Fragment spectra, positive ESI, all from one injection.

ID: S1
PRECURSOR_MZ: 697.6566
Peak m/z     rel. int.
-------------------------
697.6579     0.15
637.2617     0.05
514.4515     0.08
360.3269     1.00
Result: Ion formula probably C44H86N2NaO2+. Confidence 0.89. Observed at 4.7 min.

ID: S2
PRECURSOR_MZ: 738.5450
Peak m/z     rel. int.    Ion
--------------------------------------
738.5419     1.00         precursor
597.4866     0.10
184.0733     0.21         C5H15NO4P+
Result: C42H77NO7P+; most likely C42H76NO7P as [M+H]+. No structure assigned. Class: Glycerophospholipids. Confidence 0.74. Observed at 5.7 min.

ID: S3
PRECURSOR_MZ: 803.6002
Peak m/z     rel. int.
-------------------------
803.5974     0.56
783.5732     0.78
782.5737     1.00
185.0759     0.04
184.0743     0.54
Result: Ion formula probably C44H85NO9P+. The selected precursor is its M+1 isotope peak. Observed at 6.2 min.

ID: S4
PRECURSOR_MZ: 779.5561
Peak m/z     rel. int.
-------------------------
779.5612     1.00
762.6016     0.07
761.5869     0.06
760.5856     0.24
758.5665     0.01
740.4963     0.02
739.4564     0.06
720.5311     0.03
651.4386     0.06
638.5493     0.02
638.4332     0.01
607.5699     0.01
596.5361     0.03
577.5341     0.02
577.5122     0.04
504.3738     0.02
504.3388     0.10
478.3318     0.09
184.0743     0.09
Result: Ion formula probably C40H80N2O10P+. This ion alone may not settle the call. Observed at 6.9 min.

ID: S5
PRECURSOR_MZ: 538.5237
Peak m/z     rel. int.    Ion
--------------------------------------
538.5311     0.15
520.5118     1.00         C34H66NO2+ (loss of H2O)
505.1095     0.06
502.4963     0.12         C34H64NO+ (loss of 2 H2O)
490.5004     0.04         C33H64NO+ (loss of CH4O2)
417.0362     0.06
283.0503     0.06
282.2817     0.09         C18H36NO+
281.0507     0.06
264.2697     0.59         C18H34N+
254.2489     0.04         C16H32NO+
252.2728     0.04
236.2374     0.19         C16H30N+
Result: Tentatively the lipid Cer 34:1;O2 (C34H67NO3, [M+H]+). Confidence 0.64. Observed at 6.9 min.

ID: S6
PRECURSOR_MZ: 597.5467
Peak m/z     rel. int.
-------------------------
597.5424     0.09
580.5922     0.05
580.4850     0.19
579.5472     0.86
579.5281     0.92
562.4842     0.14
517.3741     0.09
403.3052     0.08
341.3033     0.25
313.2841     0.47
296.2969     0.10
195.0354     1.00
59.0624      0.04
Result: Ion formula probably C37H73O5+. Observed at 8.5 min.

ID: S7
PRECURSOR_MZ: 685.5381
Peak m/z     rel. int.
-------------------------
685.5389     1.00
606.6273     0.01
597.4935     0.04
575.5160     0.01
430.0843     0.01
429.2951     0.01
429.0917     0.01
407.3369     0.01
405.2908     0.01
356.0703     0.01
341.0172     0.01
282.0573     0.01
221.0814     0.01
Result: The ion is C41H74NaO6+. This ion alone may not settle the call. Observed at 8.7 min.

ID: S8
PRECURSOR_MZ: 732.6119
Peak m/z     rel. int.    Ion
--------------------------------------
732.6160     1.00         precursor
715.5839     0.06         C45H79O6+ (loss of NH3)
672.6306     0.04
549.4879     0.70         C35H65O4+
461.3613     0.06         C29H49O4+
459.3515     0.09
411.3507     0.06
184.0743     0.06
Result: Ion formula probably C45H82NO6+. A better scan would help confirm this. Confidence 0.65. Observed at 9.0 min.

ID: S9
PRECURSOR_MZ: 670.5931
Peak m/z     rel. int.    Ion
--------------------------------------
670.6006     1.00         precursor
653.6086     0.04
635.6002     0.46
565.5187     0.22         C36H69O4+
551.5007     0.09         C35H67O4+
537.4805     0.09
523.4725     0.02         C33H63O4+
509.4492     0.02
481.4295     0.03         C30H57O4+
425.3650     0.06         C26H49O4+
411.3447     0.09
397.3334     0.49         C24H45O4+
383.3165     0.20         C23H43O4+
383.2945     0.02
370.3559     0.05
369.3378     0.09         C23H45O3+
369.3089     0.06
341.3058     0.06         C21H41O3+
Result: Ion formula probably C40H80NO6+. Observed at 9.0 min.

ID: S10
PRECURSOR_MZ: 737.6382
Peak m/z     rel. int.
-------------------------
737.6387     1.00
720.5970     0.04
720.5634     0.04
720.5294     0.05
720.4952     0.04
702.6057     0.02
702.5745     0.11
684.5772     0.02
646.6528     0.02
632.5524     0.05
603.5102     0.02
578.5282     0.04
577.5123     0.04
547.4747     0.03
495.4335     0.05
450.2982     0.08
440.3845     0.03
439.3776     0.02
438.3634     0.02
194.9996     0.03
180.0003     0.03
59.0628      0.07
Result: Ion formula probably C44H85N2O6+. This ion alone may not settle the call. Observed at 9.1 min.

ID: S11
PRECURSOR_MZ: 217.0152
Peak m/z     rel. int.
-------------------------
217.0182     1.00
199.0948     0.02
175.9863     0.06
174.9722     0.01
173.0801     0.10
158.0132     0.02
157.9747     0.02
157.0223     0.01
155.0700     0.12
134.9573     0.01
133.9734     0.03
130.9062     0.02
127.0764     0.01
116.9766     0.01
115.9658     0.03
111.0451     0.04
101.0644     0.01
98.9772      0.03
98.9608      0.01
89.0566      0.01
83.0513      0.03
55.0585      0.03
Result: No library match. No formula scored well. Observed at 10.8 min.

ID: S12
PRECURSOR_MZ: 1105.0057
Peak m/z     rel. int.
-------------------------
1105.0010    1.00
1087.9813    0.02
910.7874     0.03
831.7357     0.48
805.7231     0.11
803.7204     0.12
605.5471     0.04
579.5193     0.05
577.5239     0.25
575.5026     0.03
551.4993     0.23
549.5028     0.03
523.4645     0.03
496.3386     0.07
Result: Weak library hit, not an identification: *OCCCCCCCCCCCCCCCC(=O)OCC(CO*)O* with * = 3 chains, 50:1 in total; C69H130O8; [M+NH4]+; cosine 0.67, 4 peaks. No formula scored well. Observed at 11.4 min.

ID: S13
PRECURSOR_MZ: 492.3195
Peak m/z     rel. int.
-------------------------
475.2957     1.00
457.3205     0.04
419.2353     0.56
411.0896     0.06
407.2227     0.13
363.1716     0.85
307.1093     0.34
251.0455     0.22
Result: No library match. Ranked ion formulas (unconfirmed): C30H42N3O3+ (score 0.30, explains 80%). Precursor loses NH3 to 475.2957. Observed at 12.3 min.

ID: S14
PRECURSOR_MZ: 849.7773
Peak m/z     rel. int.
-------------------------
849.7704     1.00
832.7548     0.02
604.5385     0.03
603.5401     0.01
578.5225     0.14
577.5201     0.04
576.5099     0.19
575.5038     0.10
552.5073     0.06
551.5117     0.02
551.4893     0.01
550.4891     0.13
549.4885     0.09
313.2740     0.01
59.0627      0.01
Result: Ion formula probably C53H102NO6+. Observed at 13.9 min.

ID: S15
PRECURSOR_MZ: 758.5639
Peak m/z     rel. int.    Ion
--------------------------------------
758.5676     1.00         precursor
503.1134     0.02
429.0893     0.01
281.0522     0.02
184.0730     0.22         C5H15NO4P+
Result: Tentatively the lipid PC 34:2 (C42H80NO8P, [M+H]+). Confidence 0.52. Observed at 15.2 min.

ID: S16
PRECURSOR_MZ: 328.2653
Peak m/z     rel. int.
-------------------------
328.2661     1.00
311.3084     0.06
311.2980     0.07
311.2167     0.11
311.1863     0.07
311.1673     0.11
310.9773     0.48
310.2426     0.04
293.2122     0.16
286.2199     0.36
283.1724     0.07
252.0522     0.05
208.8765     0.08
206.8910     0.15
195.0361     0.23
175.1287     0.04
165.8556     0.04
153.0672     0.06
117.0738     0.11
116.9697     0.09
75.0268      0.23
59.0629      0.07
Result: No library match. No formula scored well. Precursor loses C3H6 to 286.2199. Observed at 15.3 min.

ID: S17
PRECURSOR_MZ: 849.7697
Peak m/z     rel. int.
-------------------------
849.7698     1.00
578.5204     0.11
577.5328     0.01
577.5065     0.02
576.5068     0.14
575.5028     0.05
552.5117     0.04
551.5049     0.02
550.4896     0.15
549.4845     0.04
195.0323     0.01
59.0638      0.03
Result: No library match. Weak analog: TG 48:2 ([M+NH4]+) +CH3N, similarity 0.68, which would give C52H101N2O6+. No formula scored well. Observed at 16.2 min.

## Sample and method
Sample origin: Homo sapiens
Material: serum
Clinical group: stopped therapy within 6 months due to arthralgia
Treatment: before aromatase inhibitor therapy
Time: baseline
Method: positive mode
Data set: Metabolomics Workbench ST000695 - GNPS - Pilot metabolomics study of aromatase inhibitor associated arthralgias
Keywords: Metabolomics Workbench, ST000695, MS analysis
